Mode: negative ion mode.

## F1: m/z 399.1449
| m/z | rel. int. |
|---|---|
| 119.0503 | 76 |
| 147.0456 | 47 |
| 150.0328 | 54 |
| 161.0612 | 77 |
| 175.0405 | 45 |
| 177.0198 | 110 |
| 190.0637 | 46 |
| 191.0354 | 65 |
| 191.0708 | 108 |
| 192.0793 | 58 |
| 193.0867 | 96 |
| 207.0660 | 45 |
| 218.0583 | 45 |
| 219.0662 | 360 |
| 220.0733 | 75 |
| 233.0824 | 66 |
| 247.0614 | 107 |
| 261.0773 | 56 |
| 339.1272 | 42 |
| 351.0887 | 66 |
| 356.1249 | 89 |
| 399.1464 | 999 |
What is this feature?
Tentative composition C22H23O7-. Class: Flavonoids. Collision energy 27.5.
Fragment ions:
119.0503 C8H7O-
147.0456 C9H7O2-
150.0328 C8H6O3-•
161.0612 C10H9O2-
175.0405 C10H7O3-
177.0198 C9H5O4-
190.0637 C11H10O3-•
191.0354 C10H7O4-
191.0708 C11H11O3-
192.0793 C11H12O3-•
193.0867 C11H13O3-
207.0660 C11H11O4-
218.0583 C12H10O4-•
219.0662 C12H11O4-
233.0824 C13H13O4-
247.0614 C13H11O5-
261.0773 C14H13O5-
351.0887 C20H15O6- (C2H8O lost)
399.1464 precursor

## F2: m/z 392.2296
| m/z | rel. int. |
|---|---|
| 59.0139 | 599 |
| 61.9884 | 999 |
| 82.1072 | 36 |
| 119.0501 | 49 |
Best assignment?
Tentative composition C18H34NO8-. Collision energy 27.5.
Fragment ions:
59.0139 C2H3O2-
119.0501 C8H7O-

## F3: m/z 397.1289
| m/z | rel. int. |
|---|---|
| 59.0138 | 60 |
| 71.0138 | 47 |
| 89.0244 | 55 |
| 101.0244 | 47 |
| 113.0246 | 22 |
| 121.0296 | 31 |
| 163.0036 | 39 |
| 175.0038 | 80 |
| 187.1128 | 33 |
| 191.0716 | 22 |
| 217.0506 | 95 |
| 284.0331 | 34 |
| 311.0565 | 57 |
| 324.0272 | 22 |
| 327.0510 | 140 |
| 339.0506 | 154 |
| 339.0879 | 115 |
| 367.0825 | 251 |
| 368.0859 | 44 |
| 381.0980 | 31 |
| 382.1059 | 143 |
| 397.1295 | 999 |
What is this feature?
Tentative composition C22H21O7-. Collision energy 27.5.
Fragment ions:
59.0138 C2H3O2-
71.0138 C3H3O2-
89.0244 C3H5O3-
101.0244 C4H5O3-
113.0246 C5H5O3-
121.0296 C7H5O2-
187.1128 C13H15O-
191.0716 C11H11O3-
217.0506 C12H9O4-
284.0331 C15H8O6-•
311.0565 C17H11O6- (C5H10O lost)
327.0510 C17H11O7- (C5H10 lost)
339.0879 C19H15O6- (C3H6O lost)
367.0825 C20H15O7- (C2H6 lost)
381.0980 C21H17O7- (CH4 lost)
382.1059 C21H18O7-•
397.1295 precursor

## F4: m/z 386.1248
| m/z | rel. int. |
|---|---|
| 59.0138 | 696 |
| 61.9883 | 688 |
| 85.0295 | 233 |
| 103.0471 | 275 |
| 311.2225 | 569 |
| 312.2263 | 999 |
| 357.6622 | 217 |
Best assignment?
By mass alone: 85.0295 C4H5O2-, 59.0138 C2H3O2-. Collision energy 27.5.

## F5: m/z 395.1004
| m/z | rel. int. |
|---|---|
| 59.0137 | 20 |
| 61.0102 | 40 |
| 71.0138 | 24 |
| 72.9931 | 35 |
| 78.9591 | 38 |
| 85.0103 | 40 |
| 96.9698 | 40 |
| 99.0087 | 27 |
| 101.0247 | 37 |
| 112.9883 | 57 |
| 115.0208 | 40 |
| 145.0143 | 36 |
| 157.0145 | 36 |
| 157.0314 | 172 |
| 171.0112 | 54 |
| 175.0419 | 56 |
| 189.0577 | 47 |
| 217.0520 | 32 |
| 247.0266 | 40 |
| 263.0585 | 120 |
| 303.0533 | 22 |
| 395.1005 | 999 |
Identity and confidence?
Mass differences fit C5H8O4 to 263.0585. By mass alone: 157.0145 C6H5O5-, 145.0143 C5H5O5-, 101.0247 C4H5O3-, 99.0087 C4H3O3-, 72.9931 C2HO3-, 71.0138 C3H3O2-, 59.0137 C2H3O2-. Collision energy 27.5.

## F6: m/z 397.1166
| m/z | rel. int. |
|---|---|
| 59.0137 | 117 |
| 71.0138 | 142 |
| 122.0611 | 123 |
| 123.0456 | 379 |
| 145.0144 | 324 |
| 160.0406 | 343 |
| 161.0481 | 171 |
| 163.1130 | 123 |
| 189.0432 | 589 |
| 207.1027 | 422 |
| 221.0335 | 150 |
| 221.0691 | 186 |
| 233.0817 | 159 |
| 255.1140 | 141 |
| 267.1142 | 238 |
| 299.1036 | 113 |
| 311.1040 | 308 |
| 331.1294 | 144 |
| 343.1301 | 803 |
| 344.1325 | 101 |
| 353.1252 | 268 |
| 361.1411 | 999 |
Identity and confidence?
Mass differences fit HCl to 361.1411. By mass alone: 163.1130 C11H15O-, 145.0144 C5H5O5-, 123.0456 C7H7O2-, 122.0611 C7H8NO-, 71.0138 C3H3O2-, 59.0137 C2H3O2-. Collision energy 27.5.

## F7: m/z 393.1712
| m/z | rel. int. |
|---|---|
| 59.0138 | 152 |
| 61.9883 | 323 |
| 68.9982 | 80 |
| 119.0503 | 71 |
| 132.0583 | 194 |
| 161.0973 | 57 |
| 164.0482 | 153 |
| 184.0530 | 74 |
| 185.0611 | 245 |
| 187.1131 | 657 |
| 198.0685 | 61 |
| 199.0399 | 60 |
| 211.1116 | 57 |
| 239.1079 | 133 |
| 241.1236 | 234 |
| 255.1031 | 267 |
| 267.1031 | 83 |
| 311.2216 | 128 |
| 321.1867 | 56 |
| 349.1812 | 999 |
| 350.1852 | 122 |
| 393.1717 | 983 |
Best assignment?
Tentative composition C24H25O5-. Collision energy 27.5.
Fragment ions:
59.0138 C2H3O2-
68.9982 C3HO2-
119.0503 C8H7O-
132.0583 C9H8O-•
161.0973 C11H13O-
164.0482 C9H8O3-•
185.0611 C12H9O2-
187.1131 C13H15O-
199.0399 C12H7O3-
239.1079 C16H15O2-
241.1236 C16H17O2-
255.1031 C16H15O3-
267.1031 C17H15O3-
321.1867 C22H25O2- (C2O3 lost)
349.1812 C23H25O3- (CO2 lost)
393.1717 precursor

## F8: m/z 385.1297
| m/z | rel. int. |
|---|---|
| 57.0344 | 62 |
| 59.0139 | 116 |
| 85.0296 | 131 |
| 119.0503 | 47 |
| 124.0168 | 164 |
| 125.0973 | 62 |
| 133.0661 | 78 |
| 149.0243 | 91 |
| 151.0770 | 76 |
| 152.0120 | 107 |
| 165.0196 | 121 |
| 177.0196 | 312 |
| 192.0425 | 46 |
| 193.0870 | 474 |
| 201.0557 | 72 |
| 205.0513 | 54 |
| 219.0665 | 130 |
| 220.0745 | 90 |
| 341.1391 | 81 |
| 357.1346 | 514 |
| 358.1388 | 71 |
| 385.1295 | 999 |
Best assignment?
Tentatively COc1cc(C2Oc3c(CC=C(C)C)c(O)cc(O)c3C(=O)C2O)ccc1O or a related isomer (C21H22O7, [M-H]-). Collision energy 27.5.
Fragment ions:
57.0344 C3H5O-
59.0139 C2H3O2-
85.0296 C4H5O2-
119.0503 C8H7O-
124.0168 C6H4O3-•
125.0973 C8H13O-
133.0661 C9H9O-
149.0243 C8H5O3-
151.0770 C9H11O2-
152.0120 C7H4O4-•
165.0196 C8H5O4-
177.0196 C9H5O4-
193.0870 C11H13O3-
201.0557 C12H9O3-
205.0513 C11H9O4-
219.0665 C12H11O4-
220.0745 C12H12O4-•
341.1391 C20H21O5- (CO2 lost)
357.1346 C20H21O6- (CO lost)
385.1295 precursor

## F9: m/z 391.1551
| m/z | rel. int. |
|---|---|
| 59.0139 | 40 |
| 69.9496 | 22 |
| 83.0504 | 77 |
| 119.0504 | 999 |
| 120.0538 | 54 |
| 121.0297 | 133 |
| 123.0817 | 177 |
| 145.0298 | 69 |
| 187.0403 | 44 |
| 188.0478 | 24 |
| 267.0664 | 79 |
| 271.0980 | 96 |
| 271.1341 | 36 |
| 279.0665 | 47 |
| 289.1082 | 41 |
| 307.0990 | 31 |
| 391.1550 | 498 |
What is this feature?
Likely formula C24H24O5 ([M-H]-, ion C24H23O5-). Collision energy 27.5.
Fragment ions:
59.0139 C2H3O2-
83.0504 C5H7O-
119.0504 C8H7O-
121.0297 C7H5O2-
123.0817 C8H11O-
145.0298 C9H5O2-
187.0403 C11H7O3-
267.0664 C16H11O4-
271.0980 C16H15O4-
279.0665 C17H11O4-
289.1082 C16H17O5-
391.1550 precursor

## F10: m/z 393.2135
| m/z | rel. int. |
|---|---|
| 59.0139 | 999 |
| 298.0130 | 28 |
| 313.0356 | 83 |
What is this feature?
Tentative composition C18H33O9-. Collision energy 27.5.
Fragment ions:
59.0139 C2H3O2-

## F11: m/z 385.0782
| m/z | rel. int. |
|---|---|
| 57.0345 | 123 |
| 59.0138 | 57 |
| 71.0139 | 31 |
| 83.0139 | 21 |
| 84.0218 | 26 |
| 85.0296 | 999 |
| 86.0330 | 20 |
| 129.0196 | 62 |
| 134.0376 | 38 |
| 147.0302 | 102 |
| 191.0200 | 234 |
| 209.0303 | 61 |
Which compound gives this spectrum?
[M-H]- of C16H18O11, probably O-Feruloylgalactaric acid, COc1cc(C=CC(=O)OC(C(=O)O)C(O)C(O)C(O)C(=O)O)ccc1O. Collision energy 27.5.
Fragment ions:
57.0345 C3H5O-
59.0138 C2H3O2- acetate or sugar cross-ring ion
85.0296 C4H5O2-
129.0196 C5H5O4-
147.0302 C5H7O5-
191.0200 C6H7O7- (*C(C(=O)O)C(O)C(O)C(O)C(=O)O)
209.0303 C6H9O8- (*OC(C(=O)O)C(O)C(O)C(O)C(=O)O)
Ranked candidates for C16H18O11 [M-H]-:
0.82 O-Feruloylgalactaric acid, COc1cc(C=CC(=O)OC(C(=O)O)C(O)C(O)C(O)C(=O)O)ccc1O
0.18 other

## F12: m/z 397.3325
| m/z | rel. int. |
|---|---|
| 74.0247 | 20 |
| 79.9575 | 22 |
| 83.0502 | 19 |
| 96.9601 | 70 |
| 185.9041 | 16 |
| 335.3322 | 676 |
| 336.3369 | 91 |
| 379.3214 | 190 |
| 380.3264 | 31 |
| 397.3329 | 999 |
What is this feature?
Likely formula C24H46O4 ([M-H]-, ion C24H45O4-). Class: Fatty Acyls. Collision energy 27.5.
Fragment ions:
335.3322 C23H43O- (CH2O3 lost)
379.3214 C24H43O3- (H2O lost)
397.3329 precursor
Ranked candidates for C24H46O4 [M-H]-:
0.30 Tetracosanedioic acid, O=C(O)CCCCCCCCCCCCCCCCCCCCCCC(=O)O
0.09 10,13-dimethyldocosanedioic acid, CC(CCCCCCCCC(=O)O)CCC(C)CCCCCCCCC(=O)O
0.61 other

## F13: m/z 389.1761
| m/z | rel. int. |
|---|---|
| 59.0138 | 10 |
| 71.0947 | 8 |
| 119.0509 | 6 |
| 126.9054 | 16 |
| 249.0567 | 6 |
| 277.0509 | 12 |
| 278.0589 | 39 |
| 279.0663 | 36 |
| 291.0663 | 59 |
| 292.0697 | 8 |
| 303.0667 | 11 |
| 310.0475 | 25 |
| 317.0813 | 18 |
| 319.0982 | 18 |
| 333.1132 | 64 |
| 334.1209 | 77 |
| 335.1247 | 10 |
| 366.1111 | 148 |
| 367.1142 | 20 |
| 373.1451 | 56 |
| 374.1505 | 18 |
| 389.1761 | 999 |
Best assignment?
Likely formula C25H26O4 ([M-H]-, ion C25H25O4-). Collision energy 27.5.
Fragment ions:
59.0138 C2H3O2-
119.0509 C8H7O-
249.0567 C16H9O3-
277.0509 C17H9O4-
278.0589 C17H10O4-•
279.0663 C17H11O4-
291.0663 C18H11O4- (C7H14 lost)
303.0667 C19H11O4- (C6H14 lost)
319.0982 C20H15O4- (C5H10 lost)
333.1132 C21H17O4- (C4H8 lost)
334.1209 C21H18O4-•
373.1451 C24H21O4- (CH4 lost)
389.1761 precursor
Ranked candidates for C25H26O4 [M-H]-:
0.04 6,8-Di-DMA-chrysin, CC(C)=CCc1c(O)c(CC=C(C)C)c2oc(-c3ccccc3)cc(=O)c2c1O
0.04 CC(C)=CCc1cc2c(=O)c(-c3ccc(O)cc3)coc2c(CC=C(C)C)c1O
0.03 Erycristagallin, CC(C)=CCc1cc2c(cc1O)OCc1c-2oc2c(CC=C(C)C)c(O)ccc12
0.89 other

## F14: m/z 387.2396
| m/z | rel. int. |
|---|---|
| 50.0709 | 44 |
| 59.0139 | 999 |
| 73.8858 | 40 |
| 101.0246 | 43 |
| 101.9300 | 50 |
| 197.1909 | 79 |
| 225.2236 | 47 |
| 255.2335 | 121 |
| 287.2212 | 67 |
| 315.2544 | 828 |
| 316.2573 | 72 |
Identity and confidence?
Ranked ion formulas (unconfirmed): C20H35O7- (67% of fragment height). Top candidate: [M-H]- of C20H36O7. Assuming C20H35O7-: fragments: 315.2544 C18H35O4-, 255.2335 C16H31O2-, 225.2236 C15H29O-, 197.1909 C13H25O-, 101.0246 C4H5O3-, 59.0139 C2H3O2-. Collision energy 27.5.

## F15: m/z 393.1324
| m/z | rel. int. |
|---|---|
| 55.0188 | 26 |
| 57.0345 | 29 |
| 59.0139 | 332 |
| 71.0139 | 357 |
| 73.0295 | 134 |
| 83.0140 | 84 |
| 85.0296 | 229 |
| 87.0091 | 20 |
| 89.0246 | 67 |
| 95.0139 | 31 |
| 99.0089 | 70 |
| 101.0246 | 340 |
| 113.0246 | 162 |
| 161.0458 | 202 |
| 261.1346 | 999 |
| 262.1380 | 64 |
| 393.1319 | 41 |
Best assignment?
Ranked ion formulas (unconfirmed): C16H26O9P- (96% of fragment height); C17H26ClO8- (96% of fragment height). Assuming C16H26O9P-: assigned ions: 261.1346 C12H21O6-, 161.0458 C6H9O5-, 113.0246 C5H5O3-, 101.0246 C4H5O3-, 99.0089 C4H3O3-, 89.0246 C3H5O3-, 85.0296 C4H5O2-, 83.0140 C4H3O2-, 73.0295 C3H5O2-, 71.0139 C3H3O2-, 59.0139 C2H3O2-. Collision energy 27.5.

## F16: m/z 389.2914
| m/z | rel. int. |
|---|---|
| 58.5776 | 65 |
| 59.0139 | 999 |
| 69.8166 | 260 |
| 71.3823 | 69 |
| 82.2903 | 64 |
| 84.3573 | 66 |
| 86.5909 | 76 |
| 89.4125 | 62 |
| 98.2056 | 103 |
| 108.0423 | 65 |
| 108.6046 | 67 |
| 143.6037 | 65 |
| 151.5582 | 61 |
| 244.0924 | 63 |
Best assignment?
Composition C21H41O6-; not identified further. Collision energy 27.5.
Fragment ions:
59.0139 C2H3O2-

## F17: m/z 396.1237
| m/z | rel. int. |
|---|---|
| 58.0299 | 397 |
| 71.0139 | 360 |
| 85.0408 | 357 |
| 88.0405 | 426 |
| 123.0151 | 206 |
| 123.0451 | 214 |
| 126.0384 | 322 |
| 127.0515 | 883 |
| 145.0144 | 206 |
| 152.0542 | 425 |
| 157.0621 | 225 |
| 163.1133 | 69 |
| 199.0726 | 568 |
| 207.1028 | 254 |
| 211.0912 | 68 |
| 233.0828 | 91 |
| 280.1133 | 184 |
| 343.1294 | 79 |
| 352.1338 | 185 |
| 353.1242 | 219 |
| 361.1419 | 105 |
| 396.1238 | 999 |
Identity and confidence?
Mass differences fit CO2 to 352.1338. Ranked ion formulas (unconfirmed): C17H22N3O6S- (90% of fragment height). Top candidate: [M-H]- of C17H23N3O6S. Assuming C17H22N3O6S-: assigned ions: 352.1338 C16H22N3O4S-, 280.1133 C13H18N3O2S-, 233.0828 C13H13O4-, 211.0912 C10H15N2OS-, 207.1028 C12H15O3-, 199.0726 C8H11N2O4-, 163.1133 C11H15O-, 157.0621 C6H9N2O3-, 152.0542 C8H10NS-, 145.0144 C5H5O5-, 127.0515 C5H7N2O2-, 126.0384 C6H8NS-, 123.0451 C7H7O2-, 88.0405 C3H6NO2-, 85.0408 C3H5N2O-, 71.0139 C3H3O2-, 58.0299 C2H4NO-. Collision energy 27.5.

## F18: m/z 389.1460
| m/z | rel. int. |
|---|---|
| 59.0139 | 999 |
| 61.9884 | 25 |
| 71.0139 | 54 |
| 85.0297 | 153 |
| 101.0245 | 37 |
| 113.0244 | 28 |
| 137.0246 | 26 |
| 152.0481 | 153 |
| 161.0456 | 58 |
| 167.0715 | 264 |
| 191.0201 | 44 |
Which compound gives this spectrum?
Tentatively COc1cc(CCO)ccc1OC1OC(CO)C(O)C(O)C1O or a related isomer (C15H22O8, [M+CH3COO]-). Class: Organooxygen compounds. Collision energy 27.5.
Fragment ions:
59.0139 C2H3O2-
71.0139 C3H3O2-
85.0297 C4H5O2-
152.0481 C8H8O3-•
161.0456 C6H9O5-
167.0715 C9H11O3-
191.0201 C6H7O7-
Ranked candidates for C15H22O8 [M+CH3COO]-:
0.60 COc1cc(CCO)ccc1OC1OC(CO)C(O)C(O)C1O
0.40 other

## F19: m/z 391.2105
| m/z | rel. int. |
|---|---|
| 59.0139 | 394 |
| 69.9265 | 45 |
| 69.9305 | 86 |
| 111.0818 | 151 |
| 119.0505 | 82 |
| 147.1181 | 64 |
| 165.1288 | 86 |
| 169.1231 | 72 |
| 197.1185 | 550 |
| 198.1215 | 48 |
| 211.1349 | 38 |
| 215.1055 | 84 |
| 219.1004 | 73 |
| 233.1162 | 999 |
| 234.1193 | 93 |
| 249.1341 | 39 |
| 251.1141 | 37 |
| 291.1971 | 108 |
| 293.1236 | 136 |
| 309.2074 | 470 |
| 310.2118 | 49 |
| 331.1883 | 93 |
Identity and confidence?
By mass alone: 165.1288 C11H17O-, 147.1181 C11H15-, 111.0818 C7H11O-, 59.0139 C2H3O2-. Collision energy 27.5.

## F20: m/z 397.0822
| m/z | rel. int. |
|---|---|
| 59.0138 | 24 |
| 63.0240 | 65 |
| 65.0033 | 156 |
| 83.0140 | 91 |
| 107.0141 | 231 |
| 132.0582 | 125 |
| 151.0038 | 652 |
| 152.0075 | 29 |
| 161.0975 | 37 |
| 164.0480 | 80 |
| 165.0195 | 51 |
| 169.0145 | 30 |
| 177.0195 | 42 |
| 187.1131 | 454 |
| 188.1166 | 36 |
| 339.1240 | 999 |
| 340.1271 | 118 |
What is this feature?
By mass alone: 83.0140 C4H3O2-, 63.0240 C5H3-. Collision energy 27.5.

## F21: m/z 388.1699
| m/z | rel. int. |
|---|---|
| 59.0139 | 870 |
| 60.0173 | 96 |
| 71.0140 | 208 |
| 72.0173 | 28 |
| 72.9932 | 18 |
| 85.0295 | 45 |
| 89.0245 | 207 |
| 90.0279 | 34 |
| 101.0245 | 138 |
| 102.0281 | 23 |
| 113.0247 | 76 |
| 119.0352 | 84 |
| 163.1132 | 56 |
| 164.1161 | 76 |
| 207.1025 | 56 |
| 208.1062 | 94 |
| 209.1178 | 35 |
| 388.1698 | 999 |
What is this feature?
Mass differences fit C6H12O6 to 208.1062. By mass alone: 163.1132 C11H15O-, 119.0352 C4H7O4-, 113.0247 C5H5O3-, 101.0245 C4H5O3-, 89.0245 C3H5O3-, 85.0295 C4H5O2-, 71.0140 C3H3O2-, 59.0139 C2H3O2-. Collision energy 27.5.

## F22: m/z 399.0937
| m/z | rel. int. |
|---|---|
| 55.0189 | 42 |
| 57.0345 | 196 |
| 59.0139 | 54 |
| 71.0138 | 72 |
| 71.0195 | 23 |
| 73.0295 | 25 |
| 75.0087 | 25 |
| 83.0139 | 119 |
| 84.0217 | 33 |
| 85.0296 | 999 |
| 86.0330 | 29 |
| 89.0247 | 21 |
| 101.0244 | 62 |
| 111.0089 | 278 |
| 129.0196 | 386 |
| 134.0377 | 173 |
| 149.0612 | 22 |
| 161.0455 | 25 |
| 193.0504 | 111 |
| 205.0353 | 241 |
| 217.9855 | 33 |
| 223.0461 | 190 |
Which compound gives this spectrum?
Tentatively COc1cc(C=CC(=O)OC(C(=O)O)C(O)C(OC)C(O)C(=O)O)ccc1O or a related isomer (C17H20O11, [M-H]-). Collision energy 27.5.
Fragment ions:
55.0189 C3H3O-
57.0345 C3H5O-
59.0139 C2H3O2-
71.0138 C3H3O2-
83.0139 C4H3O2-
85.0296 C4H5O2-
101.0244 C4H5O3-
111.0089 C5H3O3-
129.0196 C5H5O4-
134.0377 C8H6O2-•
193.0504 C10H9O4-
205.0353 C7H9O7-
223.0461 C7H11O8-
Ranked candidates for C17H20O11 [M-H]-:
0.23 COc1cc(C=CC(=O)OC(C(=O)O)C(O)C(OC)C(O)C(=O)O)ccc1O
0.77 other

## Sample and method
Organism listed for the study: Rhynchosia volubilis
Acquired on: Q Exactive
Study: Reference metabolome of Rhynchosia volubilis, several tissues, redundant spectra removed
